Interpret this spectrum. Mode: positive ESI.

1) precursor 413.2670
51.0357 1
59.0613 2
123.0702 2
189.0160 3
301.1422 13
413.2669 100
[M+Na]+ of C24H38O4; a weak lead is Dioctyl Phthalate, CCCCCCCCOC(=O)c1ccccc1C(=O)OCCCCCCCC or something close to it. RT 10.4 min.
Candidates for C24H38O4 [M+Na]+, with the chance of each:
  Dioctyl Phthalate, CCCCCCCCOC(=O)c1ccccc1C(=O)OCCCCCCCC: 0.44
  Diisooctyl phthalate, CC(C)CCCCCOC(=O)c1ccccc1C(=O)OCCCCCC(C)C: 0.14
  CCCCCCC(C)OC(=O)c1ccccc1C(=O)OC(C)CCCCCC: 0.05
  not listed: 0.37
Peaks:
  m/z 189.0160 C8H6NaO4+
  m/z 301.1422 C16H22NaO4+
  m/z 413.2669 C24H38NaO4+ precursor

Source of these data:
Sample origin: Homo sapiens
Preparation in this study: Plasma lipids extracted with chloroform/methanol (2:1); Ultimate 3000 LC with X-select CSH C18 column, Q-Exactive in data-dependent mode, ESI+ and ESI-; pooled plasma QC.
Run details: method: positive mode (ESI+); extract: chloroform/methanol (2:1); material: plasma
Project: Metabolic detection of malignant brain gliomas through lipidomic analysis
